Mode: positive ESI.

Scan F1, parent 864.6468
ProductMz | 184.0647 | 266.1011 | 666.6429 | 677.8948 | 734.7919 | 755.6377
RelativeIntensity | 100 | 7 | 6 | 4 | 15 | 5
assignment | - | C13H16NO5+ | - | - | - | -
Interpretation: Tentative composition C50H91NO8P+. A better scan would help confirm this. Retention 56.7 min.

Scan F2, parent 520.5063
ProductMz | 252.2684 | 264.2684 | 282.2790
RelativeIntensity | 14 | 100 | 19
assignment | C17H34N+ | C18H34N+ | C18H36NO+
Interpretation: Likely the lipid Cer 34:1;O2 (C34H67NO3, [M+H-H2O]+). Retention 55.4 min.

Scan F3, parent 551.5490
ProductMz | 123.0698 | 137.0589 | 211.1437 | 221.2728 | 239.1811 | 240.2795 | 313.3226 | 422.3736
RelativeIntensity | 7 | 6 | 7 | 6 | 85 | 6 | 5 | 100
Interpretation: Composition C35H71N2O2+; not identified further. A better scan would help confirm this. Retention 56.4 min.

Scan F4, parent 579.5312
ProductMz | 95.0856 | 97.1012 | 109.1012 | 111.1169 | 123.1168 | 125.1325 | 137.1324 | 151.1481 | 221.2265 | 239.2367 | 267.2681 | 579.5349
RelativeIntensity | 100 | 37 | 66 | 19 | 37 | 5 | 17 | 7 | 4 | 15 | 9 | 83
assignment | C7H11+ | C7H13+ | C8H13+ | C8H15+ | C9H15+ | C9H17+ | C10H17+ | C11H19+ | C16H29+ | C16H31O+ | C18H35O+ | C37H71O4+ precursor
Interpretation: Tentative composition C37H71O4+. Retention 57.7 min.

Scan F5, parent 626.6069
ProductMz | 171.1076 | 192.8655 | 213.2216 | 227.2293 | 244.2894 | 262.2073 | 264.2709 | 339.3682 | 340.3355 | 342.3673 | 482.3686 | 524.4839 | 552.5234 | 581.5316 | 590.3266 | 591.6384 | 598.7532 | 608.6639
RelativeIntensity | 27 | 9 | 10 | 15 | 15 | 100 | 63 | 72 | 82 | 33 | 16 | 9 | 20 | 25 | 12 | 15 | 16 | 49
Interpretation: Tentative composition C39H80NO4+. A better scan would help confirm this. Retention 58.5 min.

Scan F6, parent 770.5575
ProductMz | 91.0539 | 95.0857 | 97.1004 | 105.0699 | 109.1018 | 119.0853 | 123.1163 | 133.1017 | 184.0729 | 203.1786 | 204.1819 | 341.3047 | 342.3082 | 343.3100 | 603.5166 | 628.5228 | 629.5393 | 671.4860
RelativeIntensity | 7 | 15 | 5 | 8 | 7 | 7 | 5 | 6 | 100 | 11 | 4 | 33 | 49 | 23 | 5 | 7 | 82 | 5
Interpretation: Losses from the precursor: C2H8NO4P to 629.5393. Small ions: 133.1017 C10H13+, 119.0853 C9H11+, 109.1018 C8H13+, 105.0699 C8H9+, 95.0857 C7H11+, 91.0539 C7H7+. Formula: undetermined. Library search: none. Retention 56.2 min.

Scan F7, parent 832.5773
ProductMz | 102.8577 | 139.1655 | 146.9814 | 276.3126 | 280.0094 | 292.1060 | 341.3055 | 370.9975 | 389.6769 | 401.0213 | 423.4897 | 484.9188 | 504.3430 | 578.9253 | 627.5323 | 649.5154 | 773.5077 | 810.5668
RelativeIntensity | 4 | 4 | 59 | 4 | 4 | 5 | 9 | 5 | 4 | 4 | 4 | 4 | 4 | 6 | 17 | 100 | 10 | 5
assignment | - | - | C2H5NaO4P+ | - | - | C13H20NNaO3P+ | C21H41O3+ | - | - | - | - | - | - | - | - | - | C43H75NaO8P+ loss of C3H9N | -
Interpretation: Composition C46H84NNaO8P+; not identified further. Class: Glycerophospholipids. Retention 55.0 min.

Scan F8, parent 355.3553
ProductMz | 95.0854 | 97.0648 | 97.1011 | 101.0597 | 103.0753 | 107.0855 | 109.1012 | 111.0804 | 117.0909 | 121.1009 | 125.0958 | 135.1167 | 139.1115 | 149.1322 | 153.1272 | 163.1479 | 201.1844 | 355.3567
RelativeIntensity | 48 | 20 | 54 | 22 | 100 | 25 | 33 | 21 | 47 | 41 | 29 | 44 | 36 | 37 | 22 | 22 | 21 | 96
assignment | C7H11+ | C6H9O+ | C7H13+ | C5H9O2+ | C5H11O2+ | C8H11+ | C8H13+ | C7H11O+ | C6H13O2+ | C9H13+ | C8H13O+ | C10H15+ | C9H15O+ | C11H17+ | C10H17O+ | C12H19+ loss of C11H28O2 | C12H25O2+ loss of C11H22 | C23H47O2+ precursor
Interpretation: [M+H]+ of C23H46O2; a weak lead is Methyl behenate, CCCCCCCCCCCCCCCCCCCCCC(=O)OC or something close to it. Class: Fatty Acyls. Retention 55.8 min.
Possible structures for C23H46O2 [M+H]+ (probability): Methyl behenate, CCCCCCCCCCCCCCCCCCCCCC(=O)OC, p=0.41; something else, p=0.59

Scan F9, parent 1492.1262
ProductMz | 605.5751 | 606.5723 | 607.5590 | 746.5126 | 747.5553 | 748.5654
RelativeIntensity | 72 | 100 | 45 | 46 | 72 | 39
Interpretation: Tentative composition C82H161N2O16P2+. This ion alone may not settle the call. Some main peaks are unassigned, so the spectrum may be mixed. Retention 58.4 min.

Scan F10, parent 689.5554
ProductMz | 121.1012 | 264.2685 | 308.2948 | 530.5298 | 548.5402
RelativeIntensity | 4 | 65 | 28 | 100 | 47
assignment | C9H13+ | C18H34N+ | C20H38NO+ | C36H68NO+ loss of C2H10NO5P | C36H70NO2+ loss of C2H8NO4P
Interpretation: A weak lead: PE-Cer 36:1;O2, C38H77N2O6P, [M+H]+. Retention 54.9 min.

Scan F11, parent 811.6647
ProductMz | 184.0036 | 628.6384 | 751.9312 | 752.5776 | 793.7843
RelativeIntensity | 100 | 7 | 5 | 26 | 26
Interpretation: Composition C47H92N2O6P+; not identified further. A better scan would help confirm this. Retention 57.7 min.

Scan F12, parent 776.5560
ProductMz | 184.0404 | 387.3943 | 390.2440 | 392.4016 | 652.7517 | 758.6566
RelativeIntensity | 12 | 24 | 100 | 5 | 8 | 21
assignment | - | - | C26H32NO2+ | - | - | -
Interpretation: Composition C45H79NO7P+; not identified further. A better scan would help confirm this. Retention 56.4 min.

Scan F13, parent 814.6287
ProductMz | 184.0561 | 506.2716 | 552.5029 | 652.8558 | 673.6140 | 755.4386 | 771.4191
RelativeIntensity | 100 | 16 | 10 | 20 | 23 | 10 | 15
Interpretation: Tentative composition C46H89NO8P+. Retention 58.3 min.

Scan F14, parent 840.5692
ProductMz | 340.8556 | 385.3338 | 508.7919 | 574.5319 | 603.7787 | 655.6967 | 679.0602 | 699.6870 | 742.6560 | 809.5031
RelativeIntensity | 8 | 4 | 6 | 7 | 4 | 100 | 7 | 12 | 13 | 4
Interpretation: Tentative composition C46H83NO10P+. A better scan would help confirm this. Some main peaks are unassigned, so the spectrum may be mixed. Retention 55.2 min.

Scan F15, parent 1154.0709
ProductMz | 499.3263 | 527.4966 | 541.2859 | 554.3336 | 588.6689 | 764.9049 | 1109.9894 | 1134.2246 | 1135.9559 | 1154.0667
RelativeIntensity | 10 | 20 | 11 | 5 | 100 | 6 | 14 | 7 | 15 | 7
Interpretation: Tentative composition C72H142N2NaO6+. This ion alone may not settle the call. Some main peaks are unassigned, so the spectrum may be mixed. Retention 58.3 min.

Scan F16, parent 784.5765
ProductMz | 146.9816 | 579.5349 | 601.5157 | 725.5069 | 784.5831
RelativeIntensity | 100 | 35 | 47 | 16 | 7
assignment | C2H5NaO4P+ | - | C37H70NaO4+ loss of C5H14NO4P | C39H75NaO8P+ loss of C3H9N | C42H84NNaO8P+ precursor
Interpretation: Tentative composition C42H84NNaO8P+. Retention 56.8 min.

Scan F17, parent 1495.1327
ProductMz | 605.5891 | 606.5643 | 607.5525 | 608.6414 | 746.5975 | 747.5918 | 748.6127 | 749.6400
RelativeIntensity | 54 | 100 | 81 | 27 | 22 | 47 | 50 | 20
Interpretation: Tentative composition C86H162NO14P2+. This ion alone may not settle the call. Some main peaks are unassigned, so the spectrum may be mixed. Retention 58.1 min.

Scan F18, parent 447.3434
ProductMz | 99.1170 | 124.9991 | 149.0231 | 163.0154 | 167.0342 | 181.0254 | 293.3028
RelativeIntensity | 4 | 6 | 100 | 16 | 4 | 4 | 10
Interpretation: Ranked ion formulas (unconfirmed): C28H47O4+ 0.23; C26H48NaO4+ 0.09. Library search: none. Retention 55.0 min.

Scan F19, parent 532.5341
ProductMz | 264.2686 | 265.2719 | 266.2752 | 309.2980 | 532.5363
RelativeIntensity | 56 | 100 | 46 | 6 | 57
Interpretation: Tentative composition C36H68NO+. The selected precursor is its M+2 isotope peak. Retention 58.4 min.

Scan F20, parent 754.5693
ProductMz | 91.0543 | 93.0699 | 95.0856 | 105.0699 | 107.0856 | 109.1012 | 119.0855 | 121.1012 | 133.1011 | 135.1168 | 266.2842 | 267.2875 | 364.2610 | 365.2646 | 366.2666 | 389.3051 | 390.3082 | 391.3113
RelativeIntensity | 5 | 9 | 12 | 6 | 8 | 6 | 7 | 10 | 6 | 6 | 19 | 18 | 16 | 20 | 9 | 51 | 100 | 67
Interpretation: Small ions: 135.1168 C10H15+, 133.1011 C10H13+, 121.1012 C9H13+, 119.0855 C9H11+, 109.1012 C8H13+, 107.0856 C8H11+, 105.0699 C8H9+, 95.0856 C7H11+, 93.0699 C7H9+, 91.0543 C7H7+. Formula: undetermined. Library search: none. Retention 56.7 min.

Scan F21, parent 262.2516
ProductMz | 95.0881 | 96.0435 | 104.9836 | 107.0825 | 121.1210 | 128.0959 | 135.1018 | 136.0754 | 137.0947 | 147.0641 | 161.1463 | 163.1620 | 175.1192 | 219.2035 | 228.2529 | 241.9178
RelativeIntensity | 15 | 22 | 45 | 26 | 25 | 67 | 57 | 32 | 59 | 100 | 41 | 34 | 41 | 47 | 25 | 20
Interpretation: Composition C18H32N+; not identified further. A better scan would help confirm this. Some main peaks are unassigned, so the spectrum may be mixed. Retention 56.1 min.

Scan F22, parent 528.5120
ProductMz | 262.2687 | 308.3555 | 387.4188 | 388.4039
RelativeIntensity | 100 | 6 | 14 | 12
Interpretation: Tentative composition C36H66NO+. This ion alone may not settle the call. Some main peaks are unassigned, so the spectrum may be mixed. Retention 56.0 min.

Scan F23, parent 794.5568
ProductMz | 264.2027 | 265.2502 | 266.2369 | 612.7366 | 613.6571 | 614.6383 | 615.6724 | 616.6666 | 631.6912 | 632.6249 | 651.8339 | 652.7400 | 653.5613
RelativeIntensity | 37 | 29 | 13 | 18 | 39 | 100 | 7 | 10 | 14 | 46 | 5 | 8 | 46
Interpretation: Tentative composition C45H79NO8P+. The selected precursor is its M+2 isotope peak. Retention 55.3 min.

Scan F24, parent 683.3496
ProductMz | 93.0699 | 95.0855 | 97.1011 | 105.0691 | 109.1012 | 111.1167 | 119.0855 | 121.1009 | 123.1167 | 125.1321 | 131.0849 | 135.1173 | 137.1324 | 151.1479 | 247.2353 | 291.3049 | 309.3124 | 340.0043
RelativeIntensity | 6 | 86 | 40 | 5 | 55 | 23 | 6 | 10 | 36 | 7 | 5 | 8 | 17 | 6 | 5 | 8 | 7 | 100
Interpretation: Small ions: 151.1479 C11H19+, 137.1324 C10H17+, 135.1173 C10H15+, 125.1321 C9H17+, 123.1167 C9H15+, 121.1009 C9H13+, 119.0855 C9H11+, 111.1167 C8H15+, 109.1012 C8H13+, 105.0691 C8H9+, 97.1011 C7H13+, 95.0855 C7H11+, 93.0699 C7H9+. Formula: undetermined. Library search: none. Retention 57.6 min.

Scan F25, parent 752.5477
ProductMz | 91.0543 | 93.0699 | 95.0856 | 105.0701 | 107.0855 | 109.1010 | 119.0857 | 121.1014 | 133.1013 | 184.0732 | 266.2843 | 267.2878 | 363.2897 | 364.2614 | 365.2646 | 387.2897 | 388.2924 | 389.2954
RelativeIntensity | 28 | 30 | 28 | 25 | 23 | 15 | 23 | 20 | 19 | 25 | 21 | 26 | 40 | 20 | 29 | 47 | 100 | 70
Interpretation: Small ions: 133.1013 C10H13+, 121.1014 C9H13+, 119.0857 C9H11+, 109.1010 C8H13+, 107.0855 C8H11+, 105.0701 C8H9+, 95.0856 C7H11+, 93.0699 C7H9+, 91.0543 C7H7+. Formula: undetermined. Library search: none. Retention 56.0 min.

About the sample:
Species: Mus musculus
MS platform: LTQ Orbitrap Velos
Preparation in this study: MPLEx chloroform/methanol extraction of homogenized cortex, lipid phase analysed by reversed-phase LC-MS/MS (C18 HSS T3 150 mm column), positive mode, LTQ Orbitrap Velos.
Time: 2 days
Method: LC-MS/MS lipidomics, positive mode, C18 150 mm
Strain: C57BL/6J
Extract: MPLEx chloroform/methanol, lipid phase
Material: brain cortex
Treatment: West Nile virus E218A mutant
Title: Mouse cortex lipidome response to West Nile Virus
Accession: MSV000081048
